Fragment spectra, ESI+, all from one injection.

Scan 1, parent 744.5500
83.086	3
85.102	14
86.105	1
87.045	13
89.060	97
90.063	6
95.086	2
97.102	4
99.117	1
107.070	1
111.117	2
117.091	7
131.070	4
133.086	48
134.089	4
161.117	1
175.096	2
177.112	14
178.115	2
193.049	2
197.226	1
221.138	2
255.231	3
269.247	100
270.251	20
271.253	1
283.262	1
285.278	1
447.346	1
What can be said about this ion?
Likely formula C37H74O13 ([M+NH4]+, ion C37H78NO13+). Retention 5.7 min.
Peak formulas, by exact mass: 85.102 C6H13+; 87.045 C4H7O2+; 89.060 C4H9O2+; 117.091 C6H13O2+; 269.247 C17H33O2+
Chance of each structure for C37H74O13 [M+NH4]+: CCCCCCCCCCCCCCC(=O)OCCOCCOCCOCCOCCOCCOCCOCCOCCOCCOCCO (in silico): 0.19; something else: 0.81

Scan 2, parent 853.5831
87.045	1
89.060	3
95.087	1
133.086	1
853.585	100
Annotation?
Likely formula C42H86O15 ([M+Na]+, ion C42H86NaO15+). This ion alone may not settle the call. Retention 5.7 min.
Peak formulas, by exact mass: 87.045 C4H7O2+; 89.060 C4H9O2+; 853.585 precursor

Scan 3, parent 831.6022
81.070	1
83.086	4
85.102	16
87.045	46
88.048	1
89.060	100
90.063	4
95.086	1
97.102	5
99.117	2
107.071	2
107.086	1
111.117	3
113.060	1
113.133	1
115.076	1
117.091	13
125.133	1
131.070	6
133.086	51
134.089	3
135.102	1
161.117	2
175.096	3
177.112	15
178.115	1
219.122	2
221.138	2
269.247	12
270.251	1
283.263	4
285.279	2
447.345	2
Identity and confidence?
Best ion formula, uncertain: C42H87O15+. Retention 5.7 min.
Peak formulas, by exact mass: 83.086 C6H11+; 85.102 C6H13+; 87.045 C4H7O2+; 89.060 C4H9O2+; 97.102 C7H13+; 117.091 C6H13O2+; 131.070 C6H11O3+; 269.247 C17H33O2+

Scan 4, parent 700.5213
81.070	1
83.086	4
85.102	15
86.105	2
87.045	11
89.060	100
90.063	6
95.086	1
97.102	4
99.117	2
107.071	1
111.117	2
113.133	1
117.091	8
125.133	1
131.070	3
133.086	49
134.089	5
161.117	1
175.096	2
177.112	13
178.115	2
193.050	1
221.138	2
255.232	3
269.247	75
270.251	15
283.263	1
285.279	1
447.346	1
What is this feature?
Likely formula C35H70O12 ([M+NH4]+, ion C35H74NO12+). Retention 5.7 min.
Peak formulas, by exact mass: 85.102 C6H13+; 87.045 C4H7O2+; 89.060 C4H9O2+; 117.091 C6H13O2+; 269.247 C17H33O2+
Chance of each structure for C35H70O12 [M+NH4]+: CCCCCCCCCCCCCCC(=O)OCCOCCOCCOCCOCCOCCOCCOCCOCCOCCO (in silico): 0.16; CC(C)CCCCCCCCCCCC(=O)OCCOCCOCCOCCOCCOCCOCCOCCOCCOCCO (in silico): 0.03; something else: 0.81

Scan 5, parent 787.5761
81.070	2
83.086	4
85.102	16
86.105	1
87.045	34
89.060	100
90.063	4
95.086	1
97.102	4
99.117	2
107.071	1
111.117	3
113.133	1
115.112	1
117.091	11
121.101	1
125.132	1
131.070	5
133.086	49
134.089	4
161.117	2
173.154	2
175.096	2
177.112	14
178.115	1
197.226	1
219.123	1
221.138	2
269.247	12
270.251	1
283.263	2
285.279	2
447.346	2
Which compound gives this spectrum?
Tentatively CCCCCCCCCCCCCCOCCOCCOCCOCCOCCOCCOCCOCCOCCOCCOCCOCCOCCO or a related isomer (C40H82O14, [M+H]+). Retention 5.7 min.
Peak formulas, by exact mass: 85.102 C6H13+; 87.045 C4H7O2+; 89.060 C4H9O2+; 97.102 C7H13+; 117.091 C6H13O2+; 131.070 C6H11O3+; 269.247 C17H33O2+
Chance of each structure for C40H82O14 [M+H]+: CCCCCCCCCCCCCCOCCOCCOCCOCCOCCOCCOCCOCCOCCOCCOCCOCCOCCO: 0.62; something else: 0.38

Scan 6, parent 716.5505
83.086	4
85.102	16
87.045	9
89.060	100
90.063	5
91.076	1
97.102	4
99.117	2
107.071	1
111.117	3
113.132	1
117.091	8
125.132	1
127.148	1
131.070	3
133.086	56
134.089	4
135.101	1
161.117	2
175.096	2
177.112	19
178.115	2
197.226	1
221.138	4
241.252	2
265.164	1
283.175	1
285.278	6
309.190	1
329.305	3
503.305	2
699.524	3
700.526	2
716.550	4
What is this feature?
Tentatively CCCCCCCCCCCCCCOCCOCCOCCOCCOCCOCCOCCOCCOCCOCCOCCO or a related isomer (C36H74O12, [M+NH4]+). Retention 5.7 min.
Peak formulas, by exact mass: 85.102 C6H13+; 87.045 C4H7O2+; 89.060 C4H9O2+; 97.102 C7H13+; 117.091 C6H13O2+; 221.138 C10H21O5+; 285.278 C18H37O2+; 716.550 precursor
Chance of each structure for C36H74O12 [M+NH4]+: CCCCCCCCCCCCCCOCCOCCOCCOCCOCCOCCOCCOCCOCCOCCOCCO: 0.69; something else: 0.31

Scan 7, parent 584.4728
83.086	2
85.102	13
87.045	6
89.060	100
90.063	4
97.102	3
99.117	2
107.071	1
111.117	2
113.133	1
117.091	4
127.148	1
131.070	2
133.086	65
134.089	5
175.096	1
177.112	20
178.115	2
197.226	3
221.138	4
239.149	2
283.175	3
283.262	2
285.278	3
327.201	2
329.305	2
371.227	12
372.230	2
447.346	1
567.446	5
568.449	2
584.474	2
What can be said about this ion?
Tentatively CCCCCCCCCCCCCCOCCOCCOCCOCCOCCOCCOCCOCCO or a related isomer (C30H62O9, [M+NH4]+). Likely class: Organooxygen compounds. Retention 5.7 min.
Peak formulas, by exact mass: 85.102 C6H13+; 87.045 C4H7O2+; 89.060 C4H9O2+; 371.227 C16H35O9+; 567.446 C30H63O9+ (loss of NH3); 584.474 precursor
Chance of each structure for C30H62O9 [M+NH4]+: CCCCCCCCCCCCCCOCCOCCOCCOCCOCCOCCOCCOCCO: 0.65; something else: 0.35

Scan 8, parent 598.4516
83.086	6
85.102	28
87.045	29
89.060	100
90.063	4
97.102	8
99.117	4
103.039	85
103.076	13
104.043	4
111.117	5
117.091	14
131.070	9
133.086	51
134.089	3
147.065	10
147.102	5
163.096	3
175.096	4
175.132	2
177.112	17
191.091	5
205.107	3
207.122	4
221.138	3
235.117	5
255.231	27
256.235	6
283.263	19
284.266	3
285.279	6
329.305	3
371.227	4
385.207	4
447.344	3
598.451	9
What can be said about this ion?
Tentatively CCCCCCCCCCCCCCOCCOCCOCCOCCOCCOCCOCCOCC(=O)O or a related isomer (C30H60O10, [M+NH4]+). Retention 5.7 min.
Peak formulas, by exact mass: 83.086 C6H11+; 85.102 C6H13+; 87.045 C4H7O2+; 89.060 C4H9O2+; 97.102 C7H13+; 103.039 C4H7O3+; 103.076 C5H11O2+; 111.117 C8H15+; 117.091 C6H13O2+; 131.070 C6H11O3+; 147.065 C6H11O4+; 147.102 C7H15O3+; 191.091 C8H15O5+; 255.231 C16H31O2+; 283.263 C18H35O2+; 285.279 C18H37O2+; 371.227 C16H35O9+; 385.207 C16H33O10+; 598.451 precursor
Chance of each structure for C30H60O10 [M+NH4]+: CCCCCCCCCCCCCCOCCOCCOCCOCCOCCOCCOCCOCC(=O)O: 0.62; something else: 0.38

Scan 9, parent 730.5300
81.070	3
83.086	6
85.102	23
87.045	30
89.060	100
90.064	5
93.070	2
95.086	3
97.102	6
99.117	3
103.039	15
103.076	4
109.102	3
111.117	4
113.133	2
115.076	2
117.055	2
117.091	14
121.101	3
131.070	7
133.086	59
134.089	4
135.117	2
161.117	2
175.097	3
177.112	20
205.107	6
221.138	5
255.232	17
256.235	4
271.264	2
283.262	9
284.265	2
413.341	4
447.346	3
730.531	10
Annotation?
Tentatively CCCCCCCCCCCCCCOCCOCCOCCOCCOCCOCCOCCOCCOCCOCCOCC(=O)O or a related isomer (C36H72O13, [M+NH4]+). Retention 5.7 min.
Peak formulas, by exact mass: 83.086 C6H11+; 85.102 C6H13+; 87.045 C4H7O2+; 89.060 C4H9O2+; 97.102 C7H13+; 103.039 C4H7O3+; 103.076 C5H11O2+; 117.091 C6H13O2+; 131.070 C6H11O3+; 205.107 C9H17O5+; 221.138 C10H21O5+; 255.232 C16H31O2+; 283.262 C18H35O2+; 730.531 precursor
Chance of each structure for C36H72O13 [M+NH4]+: CCCCCCCCCCCCCCOCCOCCOCCOCCOCCOCCOCCOCCOCCOCCOCC(=O)O: 0.38; something else: 0.62

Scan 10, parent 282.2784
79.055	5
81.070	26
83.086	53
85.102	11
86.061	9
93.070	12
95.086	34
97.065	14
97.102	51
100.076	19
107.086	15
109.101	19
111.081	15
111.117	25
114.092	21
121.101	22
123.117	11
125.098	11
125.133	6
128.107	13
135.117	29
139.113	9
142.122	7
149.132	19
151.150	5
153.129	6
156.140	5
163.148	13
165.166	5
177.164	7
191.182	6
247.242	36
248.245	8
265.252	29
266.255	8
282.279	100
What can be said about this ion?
A weak lead: FA 18:1 amide, C18H35NO, [M+H]+. Retention 5.7 min.
Peak formulas, by exact mass: 79.055 C6H7+; 81.070 C6H9+; 83.086 C6H11+; 85.102 C6H13+; 86.061 C4H8NO+; 93.070 C7H9+; 95.086 C7H11+; 97.065 C6H9O+; 97.102 C7H13+; 100.076 C5H10NO+; 107.086 C8H11+; 109.101 C8H13+; 111.081 C7H11O+; 111.117 C8H15+; 114.092 C6H12NO+; 121.101 C9H13+; 123.117 C9H15+; 125.133 C9H17+; 128.107 C7H14NO+; 135.117 C10H15+; 142.122 C8H16NO+; 149.132 C11H17+; 247.242 C18H31+ (loss of H2O + NH3); 265.252 C18H33O+ (loss of NH3); 282.279 precursor

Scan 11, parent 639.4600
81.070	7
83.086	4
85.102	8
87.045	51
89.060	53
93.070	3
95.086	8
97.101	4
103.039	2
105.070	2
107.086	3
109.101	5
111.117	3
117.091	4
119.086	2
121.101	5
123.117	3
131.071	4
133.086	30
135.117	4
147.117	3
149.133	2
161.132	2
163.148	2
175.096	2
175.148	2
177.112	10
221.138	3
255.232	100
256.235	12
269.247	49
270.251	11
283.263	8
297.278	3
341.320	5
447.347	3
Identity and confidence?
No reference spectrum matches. Candidate ion formulas, none certain: C33H68O9P+, score 0.22. Small ions: 109.101 C8H13+, 95.086 C7H11+, 89.060 C4H9O2+, 87.045 C4H7O2+, 85.102 C6H13+, 81.070 C6H9+. Possible markers: 89.060 (polyethylene glycol unit). Retention 5.7 min.

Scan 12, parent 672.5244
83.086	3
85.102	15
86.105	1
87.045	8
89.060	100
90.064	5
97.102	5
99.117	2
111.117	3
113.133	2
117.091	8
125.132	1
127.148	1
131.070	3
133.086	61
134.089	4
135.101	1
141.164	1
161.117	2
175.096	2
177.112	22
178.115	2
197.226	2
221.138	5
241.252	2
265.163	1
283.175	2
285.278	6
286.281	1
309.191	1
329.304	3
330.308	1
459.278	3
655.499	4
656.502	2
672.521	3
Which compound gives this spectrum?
Likely formula C34H70O11 ([M+NH4]+, ion C34H74NO11+). Retention 5.7 min.
Peak formulas, by exact mass: 85.102 C6H13+; 87.045 C4H7O2+; 89.060 C4H9O2+; 97.102 C7H13+; 117.091 C6H13O2+; 221.138 C10H21O5+; 285.278 C18H37O2+; 655.499 C34H71O11+ (loss of NH3); 672.521 precursor
Chance of each structure for C34H70O11 [M+NH4]+: CCCCCCCCCCCCCCOCCOCCOCCOCCOCCOCCOCCOCCOCCOCCO: 0.28; CCCCCCCCCCCCC(C)OCCOCCOCCOCCOCCOCCOCCOCCOCCOCCO (in silico): 0.05; something else: 0.67

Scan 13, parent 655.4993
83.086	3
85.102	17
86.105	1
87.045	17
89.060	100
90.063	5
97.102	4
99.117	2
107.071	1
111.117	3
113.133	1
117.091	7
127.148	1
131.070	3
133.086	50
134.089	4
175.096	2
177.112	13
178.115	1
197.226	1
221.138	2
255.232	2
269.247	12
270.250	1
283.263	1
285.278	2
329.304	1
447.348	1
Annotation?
Tentatively CCCCCCCCCCCCCCOCCOCCOCCOCCOCCOCCOCCOCCOCCOCCO or a related isomer (C34H70O11, [M+H]+). Retention 5.7 min.
Peak formulas, by exact mass: 85.102 C6H13+; 87.045 C4H7O2+; 89.060 C4H9O2+; 97.102 C7H13+; 117.091 C6H13O2+; 269.247 C17H33O2+
Chance of each structure for C34H70O11 [M+H]+: CCCCCCCCCCCCCCOCCOCCOCCOCCOCCOCCOCCOCCOCCOCCO: 0.52; something else: 0.48

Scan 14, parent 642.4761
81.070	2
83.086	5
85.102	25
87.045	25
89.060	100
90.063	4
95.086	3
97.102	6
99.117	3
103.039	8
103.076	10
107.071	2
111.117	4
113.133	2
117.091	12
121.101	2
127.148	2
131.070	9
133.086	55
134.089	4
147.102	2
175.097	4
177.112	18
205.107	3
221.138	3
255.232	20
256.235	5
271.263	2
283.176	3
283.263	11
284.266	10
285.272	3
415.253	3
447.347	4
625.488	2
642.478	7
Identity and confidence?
Tentatively CCCCCCCCCCCCCCOCCOCCOCCOCCOCCOCCOCCOCCOCC(=O)O or a related isomer (C32H64O11, [M+NH4]+). Retention 5.7 min.
Peak formulas, by exact mass: 83.086 C6H11+; 85.102 C6H13+; 87.045 C4H7O2+; 89.060 C4H9O2+; 97.102 C7H13+; 103.039 C4H7O3+; 103.076 C5H11O2+; 117.091 C6H13O2+; 131.070 C6H11O3+; 255.232 C16H31O2+; 283.263 C18H35O2+; 642.478 precursor
Chance of each structure for C32H64O11 [M+NH4]+: CCCCCCCCCCCCCCOCCOCCOCCOCCOCCOCCOCCOCCOCC(=O)O: 0.57; something else: 0.43

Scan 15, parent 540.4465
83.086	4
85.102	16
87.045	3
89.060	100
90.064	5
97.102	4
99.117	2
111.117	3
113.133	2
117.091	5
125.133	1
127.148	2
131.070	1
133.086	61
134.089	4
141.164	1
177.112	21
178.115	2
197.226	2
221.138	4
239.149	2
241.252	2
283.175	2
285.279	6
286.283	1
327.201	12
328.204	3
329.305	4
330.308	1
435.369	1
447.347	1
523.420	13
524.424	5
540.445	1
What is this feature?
Tentatively CCCCCCCCCCCCCCOCCOCCOCCOCCOCCOCCOCCO or a related isomer (C28H58O8, [M+NH4]+). Likely class: Organooxygen compounds. Retention 5.7 min.
Peak formulas, by exact mass: 85.102 C6H13+; 97.102 C7H13+; 117.091 C6H13O2+; 285.279 C18H37O2+; 327.201 C14H31O8+; 523.420 C28H59O8+ (loss of NH3); 540.445 precursor
Chance of each structure for C28H58O8 [M+NH4]+: CCCCCCCCCCCCCCOCCOCCOCCOCCOCCOCCOCCO: 0.53; something else: 0.47

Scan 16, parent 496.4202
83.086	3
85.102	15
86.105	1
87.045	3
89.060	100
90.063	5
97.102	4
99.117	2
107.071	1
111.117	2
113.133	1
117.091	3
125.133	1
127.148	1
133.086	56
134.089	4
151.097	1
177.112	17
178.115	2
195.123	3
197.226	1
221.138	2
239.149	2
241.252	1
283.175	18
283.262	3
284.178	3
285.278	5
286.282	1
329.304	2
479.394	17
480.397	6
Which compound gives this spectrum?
Likely formula C26H54O7 ([M+NH4]+, ion C26H58NO7+). Retention 5.7 min.
Peak formulas, by exact mass: 85.102 C6H13+; 97.102 C7H13+; 283.175 C12H27O7+; 479.394 C26H55O7+ (loss of NH3)
Chance of each structure for C26H54O7 [M+NH4]+: 3,6,9,12,15,18-Hexaoxadotriacontan-1-ol, CCCCCCCCCCCCCCOCCOCCOCCOCCOCCOCCO: 0.30; CCCCCCCCCCCCC(C)OCCOCCOCCOCCOCCOCCO (in silico): 0.07; something else: 0.63

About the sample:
Species: Homo sapiens
Instrument: Q Exactive
Preparation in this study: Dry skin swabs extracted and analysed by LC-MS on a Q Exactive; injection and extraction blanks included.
Time: 4 days since placement
Material: skin swab, left hip (dry swab)
Clinical group: pre rupture
Title: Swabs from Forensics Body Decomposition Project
